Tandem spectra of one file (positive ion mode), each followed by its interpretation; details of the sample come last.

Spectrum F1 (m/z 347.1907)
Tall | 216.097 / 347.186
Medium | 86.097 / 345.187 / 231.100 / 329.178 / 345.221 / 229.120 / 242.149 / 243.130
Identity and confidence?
Losses from the precursor: H2O to 329.178. Small ions: 86.097 C5H12N+. It comes off at 1.6 min.

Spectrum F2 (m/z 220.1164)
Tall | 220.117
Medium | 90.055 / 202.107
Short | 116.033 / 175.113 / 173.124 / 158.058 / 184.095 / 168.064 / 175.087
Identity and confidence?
Tentatively pantothenic acid, CC(C)(CO)C(O)C(=O)NCCC(=O)O (C9H17NO5, [M+H]+). It comes off at 1.5 min.
Ranked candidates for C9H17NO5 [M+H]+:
  pantothenic acid, CC(C)(CO)C(O)C(=O)NCCC(=O)O: 0.58
  something else: 0.42
Assigned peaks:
  220.117 C9H18NO5+ precursor
  202.107 C9H16NO4+ loss of H2O
  184.095 C9H14NO3+ loss of 2 H2O
  168.064 C8H10NO3+ loss of CH8O2
  116.033 C4H6NO3+ loss of C5H12O2
  90.055 C3H8NO2+ loss of C6H10O3

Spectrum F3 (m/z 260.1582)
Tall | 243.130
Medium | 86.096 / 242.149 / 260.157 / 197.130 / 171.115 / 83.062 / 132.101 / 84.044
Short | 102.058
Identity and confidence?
Tentative composition C11H22N3O4+. It comes off at 1.4 min.

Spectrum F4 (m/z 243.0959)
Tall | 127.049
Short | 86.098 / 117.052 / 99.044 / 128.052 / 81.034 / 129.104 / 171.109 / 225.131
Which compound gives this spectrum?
Ion C10H15N2O5+, likely [M+H]+ of C10H14N2O5; structure open. This scan alone may not settle the call. It comes off at 1.6 min.
Ranked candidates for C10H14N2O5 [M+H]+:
  Thymidine, Cc1cn(C2CC(O)C(CO)O2)c(=O)[nH]c1=O: 0.06
  5-Methyl-3-deoxyuridine, Cc1cn(C2OC(CO)CC2O)c(=O)[nH]c1=O: 0.05
  Cc1cn2c(nc1=O)OCC(O)C(CO)OC2: 0.03
  something else: 0.86
Assigned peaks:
  127.049 C5H7N2O2+ loss of C5H8O3
  99.044 C5H7O2+ loss of C5H8N2O3
  81.034 C5H5O+ loss of C5H10N2O4

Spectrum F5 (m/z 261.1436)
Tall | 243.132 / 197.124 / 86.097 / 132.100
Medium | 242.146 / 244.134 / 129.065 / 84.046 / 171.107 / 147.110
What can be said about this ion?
Ion formula C11H21N2O5+; adduct and structure open. This scan alone may not settle the call. It comes off at 1.5 min.

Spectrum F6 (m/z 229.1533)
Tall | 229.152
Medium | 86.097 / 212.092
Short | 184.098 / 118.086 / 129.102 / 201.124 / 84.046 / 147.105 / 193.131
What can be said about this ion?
Tentative composition C11H21N2O3+. It comes off at 1.6 min.

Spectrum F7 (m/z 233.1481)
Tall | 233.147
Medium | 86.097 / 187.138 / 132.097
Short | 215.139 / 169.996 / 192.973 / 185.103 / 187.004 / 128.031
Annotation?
Ion C10H21N2O4+, likely [M+H]+ of C10H20N2O4; structure open. It comes off at 1.5 min.

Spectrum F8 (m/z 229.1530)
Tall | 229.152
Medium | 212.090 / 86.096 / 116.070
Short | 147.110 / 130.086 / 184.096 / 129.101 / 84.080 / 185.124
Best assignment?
Ion formula C11H21N2O3+; adduct and structure open. This scan alone may not settle the call. It comes off at 1.6 min.

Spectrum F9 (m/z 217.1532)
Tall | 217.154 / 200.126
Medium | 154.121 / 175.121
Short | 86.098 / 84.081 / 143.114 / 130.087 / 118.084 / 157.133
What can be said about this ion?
Ion formula C10H21N2O3+; adduct and structure open. This scan alone may not settle the call. It comes off at 1.6 min.

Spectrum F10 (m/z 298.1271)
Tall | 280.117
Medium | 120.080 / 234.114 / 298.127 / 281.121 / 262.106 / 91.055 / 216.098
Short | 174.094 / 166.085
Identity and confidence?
Ion C14H20NO6+, likely [M+H]+ of C14H19NO6; structure open. It comes off at 1.5 min.
Ranked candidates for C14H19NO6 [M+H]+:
  O=C(O)C(Cc1ccccc1)NCC(=O)C(O)C(O)CO: 0.08
  O=CC(NC(Cc1ccccc1)C(=O)O)C(O)C(O)CO (in silico): 0.08
  something else: 0.84
Assigned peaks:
  298.127 C14H20NO6+ precursor
  280.117 C14H18NO5+ loss of H2O
  262.106 C14H16NO4+ loss of 2 H2O
  166.085 C9H12NO2+ loss of C5H8O4
  120.080 C8H10N+ loss of C6H10O6

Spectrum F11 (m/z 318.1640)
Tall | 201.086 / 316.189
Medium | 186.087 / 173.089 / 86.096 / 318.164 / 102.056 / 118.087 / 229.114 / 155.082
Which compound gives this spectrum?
Ion C13H24N3O6+, likely [M+H]+ of C13H23N3O6; structure open. This scan alone may not settle the call. It comes off at 1.5 min.
Assigned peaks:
  318.164 C13H24N3O6+ precursor
  201.086 C8H13N2O4+ loss of C5H11NO2
  186.087 C7H12N3O3+ loss of C6H12O3
  155.082 C7H11N2O2+ loss of C6H13NO4
  118.087 C5H12NO2+
  86.096 C5H12N+

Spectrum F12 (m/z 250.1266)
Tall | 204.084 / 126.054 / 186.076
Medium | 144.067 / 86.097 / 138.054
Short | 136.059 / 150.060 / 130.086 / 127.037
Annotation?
Tentative composition C10H20NO6+. It comes off at 1.5 min.
Ranked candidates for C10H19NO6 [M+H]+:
  CCOC1OC(CO)C(O)C(O)C1NC(C)=O: 0.23
  COC1OC(CO)C(O)C(OC)C1NC(C)=O: 0.07
  something else: 0.70
Assigned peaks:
  204.084 C8H14NO5+ loss of C2H6O
  186.076 C8H12NO4+ loss of C2H8O2
  138.054 C7H8NO2+ loss of C3H12O4
  136.059 C4H10NO4+ loss of C6H10O2
  130.086 C6H12NO2+ loss of C4H8O4
  127.037 C6H7O3+ loss of C4H13NO3
  126.054 C6H8NO2+ loss of C4H12O4
  86.097 C5H12N+ loss of C5H8O6

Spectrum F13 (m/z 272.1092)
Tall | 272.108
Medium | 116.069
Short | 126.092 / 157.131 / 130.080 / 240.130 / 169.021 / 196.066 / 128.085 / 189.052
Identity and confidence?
Tentative composition C10H19NNaO6+. Another ion of the same compound would help confirm this. It comes off at 1.5 min.

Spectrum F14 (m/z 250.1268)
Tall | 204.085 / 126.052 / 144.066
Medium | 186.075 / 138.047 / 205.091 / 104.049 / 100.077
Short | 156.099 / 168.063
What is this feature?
Tentative composition C10H20NO6+. It comes off at 1.5 min.
Ranked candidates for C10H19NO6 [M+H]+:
  COC1OC(CO)C(O)C(OC)C1NC(C)=O: 0.19
  CCOC1OC(CO)C(O)C(O)C1NC(C)=O: 0.05
  COC1OC(CO)C(OC)C(NC(C)=O)C1O (in silico): 0.04
  something else: 0.72
Assigned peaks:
  204.085 C8H14NO5+ loss of C2H6O
  186.075 C8H12NO4+ loss of C2H8O2
  144.066 C6H10NO3+ loss of C4H10O3
  104.049 C7H6N+ loss of C3H14O6

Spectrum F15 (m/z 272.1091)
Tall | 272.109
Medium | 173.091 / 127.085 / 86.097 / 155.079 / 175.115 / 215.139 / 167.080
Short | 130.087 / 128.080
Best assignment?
Tentative composition C10H19NNaO6+. Another ion of the same compound would help confirm this. It comes off at 1.5 min.

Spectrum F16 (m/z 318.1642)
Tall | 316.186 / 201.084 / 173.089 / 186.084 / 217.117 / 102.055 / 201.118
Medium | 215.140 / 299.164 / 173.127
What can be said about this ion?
Ion formula C13H24N3O6+; adduct and structure open. This scan alone may not settle the call. It comes off at 1.6 min.

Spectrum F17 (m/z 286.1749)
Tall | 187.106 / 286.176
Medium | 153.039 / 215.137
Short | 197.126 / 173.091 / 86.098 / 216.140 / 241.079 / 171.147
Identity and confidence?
[M+H]+ of C13H23N3O4; a weak lead is Ala-Pro-Val, CC(N)C(=O)N1CCCC1C(=O)NC(C(=O)O)C(C)C or something close to it. Likely class: Carboxylic acids and derivatives. This scan alone may not settle the call. It comes off at 1.5 min.
Ranked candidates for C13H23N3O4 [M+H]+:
  Ala-Pro-Val, CC(N)C(=O)N1CCCC1C(=O)NC(C(=O)O)C(C)C: 0.62
  something else: 0.38
Assigned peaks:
  286.176 C13H24N3O4+ precursor
  215.137 C10H19N2O3+ loss of C3H5NO
  197.126 C10H17N2O2+ loss of C3H7NO2
  187.106 C8H15N2O3+ loss of C5H9NO
  173.091 C7H13N2O3+ loss of C6H11NO

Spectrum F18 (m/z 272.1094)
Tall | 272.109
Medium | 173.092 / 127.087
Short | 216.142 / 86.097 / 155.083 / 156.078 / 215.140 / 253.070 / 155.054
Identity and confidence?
Tentative composition C10H19NNaO6+. Another ion of the same compound would help confirm this. It comes off at 1.5 min.

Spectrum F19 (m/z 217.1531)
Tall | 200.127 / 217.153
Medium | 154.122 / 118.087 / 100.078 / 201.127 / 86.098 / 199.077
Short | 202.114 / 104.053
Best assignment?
Ion C10H21N2O3+, likely [M+H]+ of C10H20N2O3; structure open. Likely class: Carboxylic acids and derivatives. It comes off at 1.5 min.
Assigned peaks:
  217.153 C10H21N2O3+ precursor
  200.127 C10H18NO3+ loss of NH3
  154.122 C9H16NO+ loss of CH5NO2
  118.087 C5H12NO2+ loss of C5H9NO

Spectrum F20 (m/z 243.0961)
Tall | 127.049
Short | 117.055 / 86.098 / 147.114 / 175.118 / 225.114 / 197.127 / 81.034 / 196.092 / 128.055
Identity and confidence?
Ion C10H15N2O5+, likely [M+H]+ of C10H14N2O5; structure open. This scan alone may not settle the call. It comes off at 1.6 min.
Ranked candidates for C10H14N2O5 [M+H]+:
  Thymidine, Cc1cn(C2CC(O)C(CO)O2)c(=O)[nH]c1=O: 0.06
  5-Methyl-3-deoxyuridine, Cc1cn(C2OC(CO)CC2O)c(=O)[nH]c1=O: 0.05
  Cc1cn2c(nc1=O)OCC(O)C(CO)OC2: 0.03
  something else: 0.86
Assigned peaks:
  127.049 C5H7N2O2+ loss of C5H8O3
  117.055 C5H9O3+ loss of C5H6N2O2

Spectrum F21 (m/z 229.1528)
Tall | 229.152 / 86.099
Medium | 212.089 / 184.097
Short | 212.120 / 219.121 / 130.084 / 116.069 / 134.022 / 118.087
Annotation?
Tentative composition C11H21N2O3+. This scan alone may not settle the call. It comes off at 1.6 min.

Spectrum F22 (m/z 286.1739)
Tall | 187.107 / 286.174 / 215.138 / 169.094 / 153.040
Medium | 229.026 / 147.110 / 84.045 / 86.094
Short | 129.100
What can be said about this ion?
[M+H]+ of C13H23N3O4; a weak lead is Ala-Pro-Val, CC(N)C(=O)N1CCCC1C(=O)NC(C(=O)O)C(C)C or something close to it. Likely class: Carboxylic acids and derivatives. This scan alone may not settle the call. It comes off at 1.6 min.
Ranked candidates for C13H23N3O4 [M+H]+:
  Ala-Pro-Val, CC(N)C(=O)N1CCCC1C(=O)NC(C(=O)O)C(C)C: 0.59
  something else: 0.41
Assigned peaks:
  286.174 C13H24N3O4+ precursor
  215.138 C10H19N2O3+ loss of C3H5NO
  187.107 C8H15N2O3+ loss of C5H9NO
  153.040 C7H7NO3+•
  84.045 C4H6NO+

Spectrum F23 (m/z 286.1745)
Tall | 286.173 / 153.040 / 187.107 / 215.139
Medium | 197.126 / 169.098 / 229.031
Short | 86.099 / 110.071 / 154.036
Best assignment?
Ion formula C13H24N3O4+; adduct and structure open. Likely class: Carboxylic acids and derivatives. This scan alone may not settle the call. It comes off at 1.5 min.
Assigned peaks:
  286.173 C13H24N3O4+ precursor
  215.139 C10H19N2O3+ loss of C3H5NO
  197.126 C10H17N2O2+ loss of C3H7NO2
  187.107 C8H15N2O3+ loss of C5H9NO
  154.036 C6H6N2O3+•
  110.071 C5H8N3+ loss of C8H16O4

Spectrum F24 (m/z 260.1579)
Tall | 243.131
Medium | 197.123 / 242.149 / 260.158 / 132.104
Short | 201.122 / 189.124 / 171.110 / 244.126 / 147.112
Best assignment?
Tentative composition C11H22N3O4+. This scan alone may not settle the call. It comes off at 1.5 min.
Ranked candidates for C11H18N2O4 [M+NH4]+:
  Pyroglutamylleucine, CC(C)CC(NC(=O)C1CCC(=O)N1)C(=O)O: 0.16
  something else: 0.84
Assigned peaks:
  260.158 C11H22N3O4+ precursor
  244.126 C10H18N3O4+ loss of CH4
  243.131 C11H19N2O4+ loss of NH3
  242.149 C11H20N3O3+ loss of H2O
  201.122 C9H17N2O3+ loss of C2H5NO
  189.124 C11H15N3+•
  147.112 C6H15N2O2+ loss of C5H7NO2

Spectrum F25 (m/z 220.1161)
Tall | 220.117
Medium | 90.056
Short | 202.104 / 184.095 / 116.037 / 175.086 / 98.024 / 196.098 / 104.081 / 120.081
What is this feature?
Tentatively pantothenic acid, CC(C)(CO)C(O)C(=O)NCCC(=O)O (C9H17NO5, [M+H]+). This scan alone may not settle the call. It comes off at 1.6 min.
Ranked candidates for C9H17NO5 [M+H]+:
  pantothenic acid, CC(C)(CO)C(O)C(=O)NCCC(=O)O: 0.54
  something else: 0.46
Assigned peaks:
  220.117 C9H18NO5+ precursor
  184.095 C9H14NO3+ loss of 2 H2O
  120.081 C8H10N+ loss of CH8O5
  98.024 C4H4NO2+ loss of C5H14O3
  90.056 C3H8NO2+ loss of C6H10O3

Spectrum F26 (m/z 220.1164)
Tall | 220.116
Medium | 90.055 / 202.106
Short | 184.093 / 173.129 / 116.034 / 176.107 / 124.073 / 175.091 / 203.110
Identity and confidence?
[M+H]+ of C9H17NO5, probably pantothenic acid, CC(C)(CO)C(O)C(=O)NCCC(=O)O. This scan alone may not settle the call. It comes off at 1.6 min.
Ranked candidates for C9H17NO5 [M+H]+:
  pantothenic acid, CC(C)(CO)C(O)C(=O)NCCC(=O)O: 0.74
  something else: 0.26
Assigned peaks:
  220.116 C9H18NO5+ precursor
  202.106 C9H16NO4+ loss of H2O
  116.034 C4H6NO3+ (*C(=O)NCCC(=O)O)
  90.055 C3H8NO2+ loss of C6H10O3

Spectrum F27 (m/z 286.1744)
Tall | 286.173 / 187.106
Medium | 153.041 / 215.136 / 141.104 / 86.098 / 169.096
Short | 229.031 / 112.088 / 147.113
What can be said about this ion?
[M+H]+ of C13H23N3O4; a weak lead is Ala-Pro-Val, CC(N)C(=O)N1CCCC1C(=O)NC(C(=O)O)C(C)C or something close to it. Likely class: Carboxylic acids and derivatives. This scan alone may not settle the call. It comes off at 1.5 min.
Ranked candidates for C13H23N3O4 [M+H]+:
  Ala-Pro-Val, CC(N)C(=O)N1CCCC1C(=O)NC(C(=O)O)C(C)C: 0.61
  something else: 0.39
Assigned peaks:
  286.173 C13H24N3O4+ precursor
  215.136 C10H19N2O3+ loss of C3H5NO
  187.106 C8H15N2O3+ loss of C5H9NO
  169.096 C8H13N2O2+ loss of C5H11NO2
  153.041 C7H7NO3+•
  147.113 C6H15N2O2+ loss of C7H9NO2

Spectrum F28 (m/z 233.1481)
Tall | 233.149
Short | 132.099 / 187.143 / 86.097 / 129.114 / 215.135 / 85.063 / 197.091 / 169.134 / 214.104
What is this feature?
Tentative composition C10H21N2O4+. It comes off at 1.5 min.

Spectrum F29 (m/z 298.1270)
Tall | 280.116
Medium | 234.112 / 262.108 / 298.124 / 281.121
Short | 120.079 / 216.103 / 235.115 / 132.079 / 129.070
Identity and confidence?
Ion formula C14H20NO6+; adduct and structure open. This scan alone may not settle the call. It comes off at 1.5 min.
Ranked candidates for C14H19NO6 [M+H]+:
  COc1ccc(C=NC2C(O)OC(CO)C(O)C2O)cc1: 0.13
  something else: 0.87
Assigned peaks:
  298.124 C14H20NO6+ precursor
  280.116 C14H18NO5+ loss of H2O
  234.112 C13H16NO3+ loss of CH2O2 + H2O
  132.079 C9H10N+ loss of C5H10O6
  129.070 C10H9+ loss of C4H11NO6
  120.079 C8H10N+ loss of C6H10O6

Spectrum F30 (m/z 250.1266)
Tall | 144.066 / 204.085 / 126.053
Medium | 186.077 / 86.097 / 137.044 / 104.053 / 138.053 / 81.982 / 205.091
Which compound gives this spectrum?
Tentative composition C10H20NO6+. This scan alone may not settle the call. It comes off at 1.5 min.

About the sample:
Organism: Mus musculus
Mass spectrometer: maXis
Study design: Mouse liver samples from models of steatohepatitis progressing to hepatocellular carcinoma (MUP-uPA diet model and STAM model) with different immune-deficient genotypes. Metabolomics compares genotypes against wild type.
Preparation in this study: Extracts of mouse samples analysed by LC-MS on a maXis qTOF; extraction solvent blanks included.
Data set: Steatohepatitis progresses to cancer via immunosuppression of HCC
Keywords: HCC, NAFLD, NASH
MassIVE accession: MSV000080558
